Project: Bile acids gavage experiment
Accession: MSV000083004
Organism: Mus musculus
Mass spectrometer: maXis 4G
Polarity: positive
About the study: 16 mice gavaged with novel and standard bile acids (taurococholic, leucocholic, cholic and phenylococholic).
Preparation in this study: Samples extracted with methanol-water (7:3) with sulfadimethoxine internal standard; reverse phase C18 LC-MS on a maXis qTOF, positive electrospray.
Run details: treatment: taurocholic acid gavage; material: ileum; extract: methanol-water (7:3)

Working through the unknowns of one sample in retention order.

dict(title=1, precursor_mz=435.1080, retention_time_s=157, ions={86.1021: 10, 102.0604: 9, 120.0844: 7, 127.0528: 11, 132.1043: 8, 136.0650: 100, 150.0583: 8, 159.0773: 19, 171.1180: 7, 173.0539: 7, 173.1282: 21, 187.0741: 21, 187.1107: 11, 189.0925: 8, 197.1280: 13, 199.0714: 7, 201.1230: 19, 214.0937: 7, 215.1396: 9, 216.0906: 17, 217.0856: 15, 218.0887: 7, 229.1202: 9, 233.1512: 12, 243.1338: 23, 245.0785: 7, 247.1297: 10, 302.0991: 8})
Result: Fragments with one fitting formula: 171.1180 C13H15+, 159.0773 C6H11N2O3+. No confident formula. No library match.

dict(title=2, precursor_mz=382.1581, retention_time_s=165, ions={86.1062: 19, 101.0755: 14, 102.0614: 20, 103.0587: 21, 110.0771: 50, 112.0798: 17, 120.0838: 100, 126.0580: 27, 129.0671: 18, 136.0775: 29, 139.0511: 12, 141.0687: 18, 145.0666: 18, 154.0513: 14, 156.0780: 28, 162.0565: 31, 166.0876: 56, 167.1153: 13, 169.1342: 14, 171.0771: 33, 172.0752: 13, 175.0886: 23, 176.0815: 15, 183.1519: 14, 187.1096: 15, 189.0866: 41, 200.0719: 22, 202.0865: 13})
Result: Ion formula probably C17H24N3O7+.

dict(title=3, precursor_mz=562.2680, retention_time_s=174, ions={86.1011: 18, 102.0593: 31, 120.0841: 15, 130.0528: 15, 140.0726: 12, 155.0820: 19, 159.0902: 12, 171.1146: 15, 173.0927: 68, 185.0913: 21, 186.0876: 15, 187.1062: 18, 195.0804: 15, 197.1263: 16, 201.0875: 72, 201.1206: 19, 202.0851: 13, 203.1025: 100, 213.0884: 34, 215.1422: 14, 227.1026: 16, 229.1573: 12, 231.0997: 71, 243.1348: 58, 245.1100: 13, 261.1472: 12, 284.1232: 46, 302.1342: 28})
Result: Ion formula probably C23H40N5O11+.
Annotated peaks: m/z 261.1472 C14H19N3O2+• | m/z 245.1100 C5H17N4O7+ | m/z 243.1348 C11H19N2O4+ | m/z 229.1573 C14H19N3+• | m/z 227.1026 C10H15N2O4+ | m/z 215.1422 C13H17N3+• | m/z 213.0884 C9H13N2O4+ | m/z 203.1025 C8H15N2O4+ | m/z 201.0875 C8H13N2O4+ | m/z 195.0804 C14H11O+ | m/z 186.0876 C7H12N3O3+ | m/z 185.0913 C6H11N5O2+• | m/z 173.0927 C7H13N2O3+ | m/z 155.0820 C7H11N2O2+ | m/z 130.0528 C8H6N2+•

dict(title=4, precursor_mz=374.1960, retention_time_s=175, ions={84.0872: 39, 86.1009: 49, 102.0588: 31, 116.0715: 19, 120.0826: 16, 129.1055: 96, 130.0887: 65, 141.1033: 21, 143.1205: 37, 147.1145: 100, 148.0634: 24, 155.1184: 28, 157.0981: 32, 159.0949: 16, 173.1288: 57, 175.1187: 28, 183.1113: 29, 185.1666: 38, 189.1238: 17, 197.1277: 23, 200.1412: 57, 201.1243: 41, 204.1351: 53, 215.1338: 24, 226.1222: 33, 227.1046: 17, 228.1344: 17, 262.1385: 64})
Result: Fragments with one fitting formula: 157.0981 C7H13N2O2+, 155.1184 C8H15N2O+, 141.1033 C7H13N2O+, 116.0715 C5H10NO2+. No confident formula. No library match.

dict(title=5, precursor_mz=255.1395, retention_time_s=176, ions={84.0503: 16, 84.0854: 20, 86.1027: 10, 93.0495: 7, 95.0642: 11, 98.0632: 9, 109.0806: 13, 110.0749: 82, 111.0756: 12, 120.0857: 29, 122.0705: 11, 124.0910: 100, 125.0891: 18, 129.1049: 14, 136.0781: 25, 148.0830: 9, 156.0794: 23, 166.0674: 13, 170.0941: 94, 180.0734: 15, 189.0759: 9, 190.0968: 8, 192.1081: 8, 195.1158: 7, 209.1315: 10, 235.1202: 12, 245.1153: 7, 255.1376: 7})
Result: Ion formula probably C14H23O2S+. The call may need more than this one scan. Much of the strong signal is not assigned to this ion.

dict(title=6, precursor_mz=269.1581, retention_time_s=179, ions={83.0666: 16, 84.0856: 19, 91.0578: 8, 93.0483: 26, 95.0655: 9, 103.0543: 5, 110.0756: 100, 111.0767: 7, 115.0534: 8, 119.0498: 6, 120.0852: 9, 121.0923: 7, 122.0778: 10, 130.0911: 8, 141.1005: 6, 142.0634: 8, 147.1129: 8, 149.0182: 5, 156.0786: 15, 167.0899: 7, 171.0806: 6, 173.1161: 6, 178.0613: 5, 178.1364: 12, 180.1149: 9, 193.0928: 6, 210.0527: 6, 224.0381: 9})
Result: Ion formula probably C12H21N4O3+. This scan alone may not settle the call. Much of the strong signal is not assigned to this ion.

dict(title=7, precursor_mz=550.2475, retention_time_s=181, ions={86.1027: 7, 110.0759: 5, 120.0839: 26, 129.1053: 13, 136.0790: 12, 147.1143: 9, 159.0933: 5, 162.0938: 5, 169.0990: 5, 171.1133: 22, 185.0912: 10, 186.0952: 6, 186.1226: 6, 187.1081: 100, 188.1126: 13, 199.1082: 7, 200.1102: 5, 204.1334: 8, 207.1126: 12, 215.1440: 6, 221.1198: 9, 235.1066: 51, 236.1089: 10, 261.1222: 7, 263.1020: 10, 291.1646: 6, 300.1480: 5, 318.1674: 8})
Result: Ion C25H36N5O9+, likely [M+H]+ of C25H35N5O9; structure open. Class: Polypeptides. This scan alone may not settle the call.
Candidates for C25H35N5O9 [M+H]+, with the chance of each: CC(NC(=O)C1CCCN1C(=O)C(NC(=O)C(Cc1ccccc1)NC(=O)C(N)CC(=O)O)C(C)O)C(=O)O (in silico) (0.19) | something else (0.81)
Annotated peaks: m/z 318.1674 C13H24N3O6+ | m/z 215.1440 C15H19O+ | m/z 207.1126 C9H13N5O+• | m/z 199.1082 C9H15N2O3+ | m/z 187.1081 C8H15N2O3+ | m/z 171.1133 C8H15N2O2+ | m/z 147.1143 C6H15N2O2+

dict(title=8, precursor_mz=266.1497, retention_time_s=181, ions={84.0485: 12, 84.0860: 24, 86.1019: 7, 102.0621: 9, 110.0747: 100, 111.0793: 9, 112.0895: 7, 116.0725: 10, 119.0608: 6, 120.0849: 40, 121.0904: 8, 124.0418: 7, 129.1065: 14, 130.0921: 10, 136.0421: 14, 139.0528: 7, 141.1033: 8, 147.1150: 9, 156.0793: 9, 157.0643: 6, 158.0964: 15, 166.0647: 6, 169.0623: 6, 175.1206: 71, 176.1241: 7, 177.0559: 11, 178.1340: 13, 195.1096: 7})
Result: Fragments with one fitting formula: 158.0964 C11H12N+, 141.1033 C7H13N2O+, 119.0608 C7H7N2+. No confident formula. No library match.

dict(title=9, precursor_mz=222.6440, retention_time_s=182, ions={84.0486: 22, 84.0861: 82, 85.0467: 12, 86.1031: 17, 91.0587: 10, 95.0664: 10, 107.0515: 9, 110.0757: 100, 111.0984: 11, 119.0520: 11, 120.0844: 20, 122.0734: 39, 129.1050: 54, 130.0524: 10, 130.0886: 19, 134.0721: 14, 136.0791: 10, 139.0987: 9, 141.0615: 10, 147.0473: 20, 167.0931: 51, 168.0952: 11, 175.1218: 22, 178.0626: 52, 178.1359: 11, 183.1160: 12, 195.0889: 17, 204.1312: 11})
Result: No confident formula. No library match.

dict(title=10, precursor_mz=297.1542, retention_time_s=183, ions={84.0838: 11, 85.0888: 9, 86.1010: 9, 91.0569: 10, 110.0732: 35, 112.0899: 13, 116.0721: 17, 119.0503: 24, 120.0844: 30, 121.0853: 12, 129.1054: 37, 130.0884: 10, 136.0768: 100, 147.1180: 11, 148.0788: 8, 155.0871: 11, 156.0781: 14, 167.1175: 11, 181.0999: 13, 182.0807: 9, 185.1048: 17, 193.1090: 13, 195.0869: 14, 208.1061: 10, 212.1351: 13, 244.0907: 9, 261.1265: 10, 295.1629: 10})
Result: Fragments with one fitting formula: 147.1180 C11H15+. No confident formula. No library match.

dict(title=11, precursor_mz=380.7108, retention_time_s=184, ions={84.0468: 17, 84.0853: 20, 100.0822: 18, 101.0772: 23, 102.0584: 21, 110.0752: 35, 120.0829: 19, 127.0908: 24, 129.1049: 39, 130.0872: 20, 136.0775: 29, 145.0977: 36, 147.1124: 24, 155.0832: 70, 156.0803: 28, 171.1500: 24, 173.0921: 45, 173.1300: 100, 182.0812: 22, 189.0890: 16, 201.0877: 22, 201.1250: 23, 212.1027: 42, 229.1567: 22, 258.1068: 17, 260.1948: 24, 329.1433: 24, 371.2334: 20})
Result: Fragments with one fitting formula: 173.0921 C7H13N2O3+, 171.1500 C9H19N2O+, 145.0977 C6H13N2O2+, 130.0872 C6H12NO2+. No confident formula. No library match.

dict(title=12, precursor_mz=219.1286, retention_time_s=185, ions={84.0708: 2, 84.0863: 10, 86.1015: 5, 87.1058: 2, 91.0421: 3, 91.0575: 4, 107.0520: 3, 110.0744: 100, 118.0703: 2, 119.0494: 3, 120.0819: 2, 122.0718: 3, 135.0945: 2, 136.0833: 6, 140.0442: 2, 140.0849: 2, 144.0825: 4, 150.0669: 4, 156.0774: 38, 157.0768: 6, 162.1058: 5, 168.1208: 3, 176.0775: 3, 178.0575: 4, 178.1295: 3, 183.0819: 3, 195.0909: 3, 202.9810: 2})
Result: No confident formula. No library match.

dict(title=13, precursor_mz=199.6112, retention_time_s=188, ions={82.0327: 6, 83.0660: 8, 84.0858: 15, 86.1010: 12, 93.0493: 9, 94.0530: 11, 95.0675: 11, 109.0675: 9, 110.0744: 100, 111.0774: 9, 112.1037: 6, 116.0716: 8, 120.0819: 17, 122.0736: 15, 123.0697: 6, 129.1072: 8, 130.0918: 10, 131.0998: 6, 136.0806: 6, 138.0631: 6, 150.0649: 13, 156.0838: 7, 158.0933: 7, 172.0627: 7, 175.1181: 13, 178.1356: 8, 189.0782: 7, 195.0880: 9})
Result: No confident formula. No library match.

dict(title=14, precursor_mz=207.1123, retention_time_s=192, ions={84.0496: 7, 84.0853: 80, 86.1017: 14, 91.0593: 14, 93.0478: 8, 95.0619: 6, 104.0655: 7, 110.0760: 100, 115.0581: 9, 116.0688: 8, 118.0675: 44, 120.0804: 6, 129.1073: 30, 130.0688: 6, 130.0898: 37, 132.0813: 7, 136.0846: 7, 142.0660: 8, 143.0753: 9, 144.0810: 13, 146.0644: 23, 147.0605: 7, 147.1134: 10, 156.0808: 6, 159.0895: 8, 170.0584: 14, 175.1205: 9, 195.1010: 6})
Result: Ion formula probably C11H15N2O2+. May be an in-source fragment. Much of the strong signal is not assigned to this ion.

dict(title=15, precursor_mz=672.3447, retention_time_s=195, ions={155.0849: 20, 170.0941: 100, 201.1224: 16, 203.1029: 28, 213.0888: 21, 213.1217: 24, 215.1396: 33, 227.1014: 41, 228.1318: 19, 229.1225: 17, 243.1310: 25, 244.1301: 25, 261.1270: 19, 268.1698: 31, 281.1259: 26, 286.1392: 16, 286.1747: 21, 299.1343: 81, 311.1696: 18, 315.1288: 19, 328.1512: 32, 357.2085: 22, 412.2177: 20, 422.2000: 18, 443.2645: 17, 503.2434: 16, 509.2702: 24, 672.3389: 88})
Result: No confident formula. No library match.

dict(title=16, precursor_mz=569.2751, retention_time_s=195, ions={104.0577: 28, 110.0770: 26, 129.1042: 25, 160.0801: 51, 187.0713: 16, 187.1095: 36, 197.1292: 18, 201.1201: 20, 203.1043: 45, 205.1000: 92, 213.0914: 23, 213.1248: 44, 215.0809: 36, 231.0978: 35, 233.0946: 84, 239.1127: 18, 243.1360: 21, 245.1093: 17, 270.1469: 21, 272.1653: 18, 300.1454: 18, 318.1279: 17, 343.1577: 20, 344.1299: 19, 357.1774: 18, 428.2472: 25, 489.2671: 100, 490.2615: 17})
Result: No confident formula. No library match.

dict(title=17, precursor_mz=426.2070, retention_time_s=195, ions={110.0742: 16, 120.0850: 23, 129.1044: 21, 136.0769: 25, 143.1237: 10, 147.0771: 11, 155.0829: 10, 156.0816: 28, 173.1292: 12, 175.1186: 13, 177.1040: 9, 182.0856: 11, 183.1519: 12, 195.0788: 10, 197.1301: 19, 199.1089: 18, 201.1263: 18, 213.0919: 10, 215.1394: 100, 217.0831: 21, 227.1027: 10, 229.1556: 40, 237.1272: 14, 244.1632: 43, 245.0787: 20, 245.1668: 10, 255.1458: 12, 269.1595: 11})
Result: Fragments with one fitting formula: 173.1292 C8H17N2O2+, 156.0816 C11H10N+, 147.0771 C5H11N2O3+, 136.0769 C8H10NO+. Possible markers: 136.0769 (tyrosine immonium). No confident formula. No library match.

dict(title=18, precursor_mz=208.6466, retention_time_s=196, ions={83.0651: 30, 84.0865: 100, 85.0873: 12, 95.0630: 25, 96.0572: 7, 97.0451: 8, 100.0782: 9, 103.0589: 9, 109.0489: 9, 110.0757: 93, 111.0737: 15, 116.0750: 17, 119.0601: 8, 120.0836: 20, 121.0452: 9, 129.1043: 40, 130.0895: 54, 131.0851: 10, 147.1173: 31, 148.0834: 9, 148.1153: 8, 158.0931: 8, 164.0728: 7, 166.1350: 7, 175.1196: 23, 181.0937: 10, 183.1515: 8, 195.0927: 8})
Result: No confident formula. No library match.

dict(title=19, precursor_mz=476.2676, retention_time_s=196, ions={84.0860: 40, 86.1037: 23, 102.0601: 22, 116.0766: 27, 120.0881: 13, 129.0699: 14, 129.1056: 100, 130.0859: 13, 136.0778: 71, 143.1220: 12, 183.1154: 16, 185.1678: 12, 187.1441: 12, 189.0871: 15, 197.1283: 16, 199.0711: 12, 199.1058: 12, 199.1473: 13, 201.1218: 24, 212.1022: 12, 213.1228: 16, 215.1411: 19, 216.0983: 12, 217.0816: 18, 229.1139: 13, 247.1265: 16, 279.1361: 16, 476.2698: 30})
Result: Fragments with one fitting formula: 129.0699 C10H9+. No confident formula. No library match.
